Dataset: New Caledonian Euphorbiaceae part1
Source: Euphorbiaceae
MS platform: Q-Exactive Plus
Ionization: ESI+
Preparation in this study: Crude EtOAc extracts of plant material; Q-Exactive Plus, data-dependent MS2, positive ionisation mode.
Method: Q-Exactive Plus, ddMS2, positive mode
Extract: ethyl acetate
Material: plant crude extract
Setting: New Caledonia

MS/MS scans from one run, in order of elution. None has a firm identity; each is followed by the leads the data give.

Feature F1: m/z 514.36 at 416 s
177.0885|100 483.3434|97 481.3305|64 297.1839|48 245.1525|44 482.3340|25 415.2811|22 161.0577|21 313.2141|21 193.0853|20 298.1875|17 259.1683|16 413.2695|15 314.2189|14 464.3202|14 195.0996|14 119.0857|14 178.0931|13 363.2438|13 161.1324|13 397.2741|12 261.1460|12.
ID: Best ion formula, uncertain: C32H49O5+. The selected precursor is its M+1 isotope peak.

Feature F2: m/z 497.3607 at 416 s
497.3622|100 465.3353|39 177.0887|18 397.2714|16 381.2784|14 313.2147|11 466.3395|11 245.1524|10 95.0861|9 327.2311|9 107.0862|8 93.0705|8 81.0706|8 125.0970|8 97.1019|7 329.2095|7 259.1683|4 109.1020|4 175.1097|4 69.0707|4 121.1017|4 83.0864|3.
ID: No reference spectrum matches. No formula scored well. Small ions: 107.0862 C8H11+, 97.1019 C7H13+, 95.0861 C7H11+, 93.0705 C7H9+.

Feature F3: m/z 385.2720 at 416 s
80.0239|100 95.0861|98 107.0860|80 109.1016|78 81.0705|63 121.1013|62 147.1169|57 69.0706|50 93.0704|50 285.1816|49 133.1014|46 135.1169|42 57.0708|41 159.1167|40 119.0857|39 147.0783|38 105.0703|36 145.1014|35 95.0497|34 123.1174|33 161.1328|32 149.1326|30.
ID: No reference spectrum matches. No formula scored well. Small ions: 109.1016 C8H13+, 107.0860 C8H11+, 95.0861 C7H11+, 81.0705 C6H9+, 80.0239 C3H2N3+.

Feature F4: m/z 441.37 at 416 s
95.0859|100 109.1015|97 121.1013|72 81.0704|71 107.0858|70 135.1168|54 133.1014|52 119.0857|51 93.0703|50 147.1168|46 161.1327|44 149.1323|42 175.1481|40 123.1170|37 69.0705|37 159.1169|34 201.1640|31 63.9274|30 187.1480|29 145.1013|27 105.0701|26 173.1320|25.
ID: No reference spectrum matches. No formula scored well. Small ions: 119.0857 C9H11+, 109.1015 C8H13+, 107.0858 C8H11+, 95.0859 C7H11+, 81.0704 C6H9+.

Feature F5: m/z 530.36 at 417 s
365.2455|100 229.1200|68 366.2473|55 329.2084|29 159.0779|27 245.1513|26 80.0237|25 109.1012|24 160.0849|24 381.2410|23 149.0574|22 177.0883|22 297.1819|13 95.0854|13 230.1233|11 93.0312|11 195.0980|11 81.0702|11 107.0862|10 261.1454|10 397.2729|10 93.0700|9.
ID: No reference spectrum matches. No formula scored well. Small ions: 109.1012 C8H13+, 107.0862 C8H11+, 95.0854 C7H11+, 93.0700 C7H9+, 81.0702 C6H9+.

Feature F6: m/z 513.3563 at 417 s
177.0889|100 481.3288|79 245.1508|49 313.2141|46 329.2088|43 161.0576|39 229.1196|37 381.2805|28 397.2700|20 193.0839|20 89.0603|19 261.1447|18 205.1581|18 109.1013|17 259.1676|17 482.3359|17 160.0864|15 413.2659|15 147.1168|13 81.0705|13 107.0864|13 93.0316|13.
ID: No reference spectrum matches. No formula scored well. Small ions: 109.1013 C8H13+, 89.0603 C4H9O2+, 81.0705 C6H9+. Possible markers: 89.0603 (polyethylene glycol unit).

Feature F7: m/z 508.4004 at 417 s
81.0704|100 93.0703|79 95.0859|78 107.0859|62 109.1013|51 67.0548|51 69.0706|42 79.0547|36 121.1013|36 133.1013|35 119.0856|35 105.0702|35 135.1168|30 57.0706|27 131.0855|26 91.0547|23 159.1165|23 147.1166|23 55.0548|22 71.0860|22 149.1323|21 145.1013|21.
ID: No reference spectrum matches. No formula scored well. Small ions: 109.1013 C8H13+, 107.0859 C8H11+, 95.0859 C7H11+, 93.0703 C7H9+, 81.0704 C6H9+.

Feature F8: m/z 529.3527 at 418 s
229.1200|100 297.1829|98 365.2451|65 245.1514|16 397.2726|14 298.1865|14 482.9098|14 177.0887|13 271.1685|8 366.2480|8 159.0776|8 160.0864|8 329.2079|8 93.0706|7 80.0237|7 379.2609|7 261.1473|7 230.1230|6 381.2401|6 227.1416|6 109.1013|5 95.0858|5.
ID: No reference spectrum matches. No formula scored well. Small ions: 109.1013 C8H13+, 95.0858 C7H11+, 93.0706 C7H9+.

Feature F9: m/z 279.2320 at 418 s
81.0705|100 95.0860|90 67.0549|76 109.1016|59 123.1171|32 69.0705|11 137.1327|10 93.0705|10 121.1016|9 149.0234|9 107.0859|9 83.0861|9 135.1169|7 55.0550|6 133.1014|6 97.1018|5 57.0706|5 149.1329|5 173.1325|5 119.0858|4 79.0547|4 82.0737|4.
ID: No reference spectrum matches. No formula scored well. Small ions: 137.1327 C10H17+, 109.1016 C8H13+, 95.0860 C7H11+, 81.0705 C6H9+, 69.0705 C5H9+.

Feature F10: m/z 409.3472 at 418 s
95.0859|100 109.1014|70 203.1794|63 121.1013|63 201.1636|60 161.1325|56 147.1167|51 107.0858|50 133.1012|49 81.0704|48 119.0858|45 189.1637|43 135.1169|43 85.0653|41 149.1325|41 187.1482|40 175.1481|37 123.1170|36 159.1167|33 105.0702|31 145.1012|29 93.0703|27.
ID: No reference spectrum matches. No formula scored well. Small ions: 161.1325 C12H17+, 109.1014 C8H13+, 107.0858 C8H11+, 95.0859 C7H11+, 81.0704 C6H9+.

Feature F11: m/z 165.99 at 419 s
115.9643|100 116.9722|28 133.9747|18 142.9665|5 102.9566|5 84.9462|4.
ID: Likely inorganic or metal-containing ion. Estimated probability 0.80.

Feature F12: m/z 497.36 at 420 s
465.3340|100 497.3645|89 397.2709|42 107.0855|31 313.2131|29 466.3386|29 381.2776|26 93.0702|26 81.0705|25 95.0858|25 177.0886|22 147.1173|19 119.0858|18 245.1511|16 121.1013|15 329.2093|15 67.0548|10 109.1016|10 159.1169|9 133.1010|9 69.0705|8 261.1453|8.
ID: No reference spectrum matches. No formula scored well. Small ions: 119.0858 C9H11+, 107.0855 C8H11+, 95.0858 C7H11+, 93.0702 C7H9+, 81.0705 C6H9+.

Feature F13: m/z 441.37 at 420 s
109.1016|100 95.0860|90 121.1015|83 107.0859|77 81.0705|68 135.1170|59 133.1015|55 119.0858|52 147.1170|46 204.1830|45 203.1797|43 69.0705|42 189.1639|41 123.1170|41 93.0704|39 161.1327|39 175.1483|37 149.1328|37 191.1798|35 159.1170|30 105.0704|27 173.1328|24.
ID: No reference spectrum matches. No formula scored well. Small ions: 119.0858 C9H11+, 109.1016 C8H13+, 107.0859 C8H11+, 95.0860 C7H11+, 81.0705 C6H9+.

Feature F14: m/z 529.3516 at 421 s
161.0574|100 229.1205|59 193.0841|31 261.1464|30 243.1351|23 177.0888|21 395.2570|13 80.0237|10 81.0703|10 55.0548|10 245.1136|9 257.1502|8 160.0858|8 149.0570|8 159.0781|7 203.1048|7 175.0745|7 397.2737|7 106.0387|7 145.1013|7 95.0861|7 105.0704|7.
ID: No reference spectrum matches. No formula scored well. Small ions: 105.0704 C8H9+, 95.0861 C7H11+, 81.0703 C6H9+, 55.0548 C4H7+.

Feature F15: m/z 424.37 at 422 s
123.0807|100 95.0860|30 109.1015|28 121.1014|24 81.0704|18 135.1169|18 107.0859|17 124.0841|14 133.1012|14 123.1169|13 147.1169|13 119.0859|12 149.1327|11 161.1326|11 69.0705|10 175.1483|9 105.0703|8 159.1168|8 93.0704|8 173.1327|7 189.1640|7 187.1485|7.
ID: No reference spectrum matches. No formula scored well. Small ions: 123.0807 C8H11O+, 109.1015 C8H13+, 107.0859 C8H11+, 95.0860 C7H11+, 81.0704 C6H9+.

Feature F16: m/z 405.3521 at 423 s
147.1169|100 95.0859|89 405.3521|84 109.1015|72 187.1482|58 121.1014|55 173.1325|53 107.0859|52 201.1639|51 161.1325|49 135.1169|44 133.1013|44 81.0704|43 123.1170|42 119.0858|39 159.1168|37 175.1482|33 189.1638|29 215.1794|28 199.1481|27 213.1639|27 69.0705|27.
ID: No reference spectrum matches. No formula scored well. Small ions: 173.1325 C13H17+, 161.1325 C12H17+, 109.1015 C8H13+, 107.0859 C8H11+, 95.0859 C7H11+.

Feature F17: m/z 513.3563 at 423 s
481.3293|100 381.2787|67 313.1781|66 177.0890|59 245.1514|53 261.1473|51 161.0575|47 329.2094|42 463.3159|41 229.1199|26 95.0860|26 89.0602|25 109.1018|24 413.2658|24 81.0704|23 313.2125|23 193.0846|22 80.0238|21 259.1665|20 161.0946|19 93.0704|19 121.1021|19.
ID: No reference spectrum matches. No formula scored well. Small ions: 109.1018 C8H13+, 95.0860 C7H11+, 93.0704 C7H9+, 89.0602 C4H9O2+, 81.0704 C6H9+. Possible markers: 89.0602 (polyethylene glycol unit).

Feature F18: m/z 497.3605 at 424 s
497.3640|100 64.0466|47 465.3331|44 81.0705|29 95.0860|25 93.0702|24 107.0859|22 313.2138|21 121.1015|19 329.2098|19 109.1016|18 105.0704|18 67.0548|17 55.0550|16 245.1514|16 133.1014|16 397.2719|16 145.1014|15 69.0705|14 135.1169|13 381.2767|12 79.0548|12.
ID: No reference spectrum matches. No formula scored well. Small ions: 109.1016 C8H13+, 107.0859 C8H11+, 95.0860 C7H11+, 93.0702 C7H9+, 81.0705 C6H9+.

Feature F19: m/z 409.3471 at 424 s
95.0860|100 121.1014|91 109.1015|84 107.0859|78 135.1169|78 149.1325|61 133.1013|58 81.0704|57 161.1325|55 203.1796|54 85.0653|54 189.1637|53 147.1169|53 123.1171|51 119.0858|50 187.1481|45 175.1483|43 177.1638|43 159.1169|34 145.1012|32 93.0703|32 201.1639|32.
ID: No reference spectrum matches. No formula scored well. Small ions: 161.1325 C12H17+, 109.1015 C8H13+, 107.0859 C8H11+, 95.0860 C7H11+, 81.0704 C6H9+.

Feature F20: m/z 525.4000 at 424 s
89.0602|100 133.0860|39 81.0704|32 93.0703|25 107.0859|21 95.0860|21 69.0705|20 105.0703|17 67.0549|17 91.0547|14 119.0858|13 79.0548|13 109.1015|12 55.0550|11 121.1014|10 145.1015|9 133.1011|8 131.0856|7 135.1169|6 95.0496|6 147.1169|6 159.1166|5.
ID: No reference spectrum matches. No formula scored well. Small ions: 107.0859 C8H11+, 95.0860 C7H11+, 93.0703 C7H9+, 89.0602 C4H9O2+, 81.0704 C6H9+. Possible markers: 89.0602 (polyethylene glycol unit).

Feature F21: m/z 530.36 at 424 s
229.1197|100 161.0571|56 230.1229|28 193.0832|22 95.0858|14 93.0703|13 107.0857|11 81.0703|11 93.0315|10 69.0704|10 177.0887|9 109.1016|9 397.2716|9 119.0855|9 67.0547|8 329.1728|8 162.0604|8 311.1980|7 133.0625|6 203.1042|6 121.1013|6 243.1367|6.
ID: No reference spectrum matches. No formula scored well. Small ions: 107.0857 C8H11+, 95.0858 C7H11+, 93.0703 C7H9+, 81.0703 C6H9+, 69.0704 C5H9+.

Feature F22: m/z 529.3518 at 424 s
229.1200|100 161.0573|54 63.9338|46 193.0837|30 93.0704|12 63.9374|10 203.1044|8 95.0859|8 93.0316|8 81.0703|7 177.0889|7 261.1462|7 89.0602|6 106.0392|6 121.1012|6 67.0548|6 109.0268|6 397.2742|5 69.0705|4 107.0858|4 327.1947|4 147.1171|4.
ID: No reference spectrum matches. No formula scored well. Small ions: 95.0859 C7H11+, 93.0704 C7H9+, 89.0602 C4H9O2+, 81.0703 C6H9+, 67.0548 C5H7+.
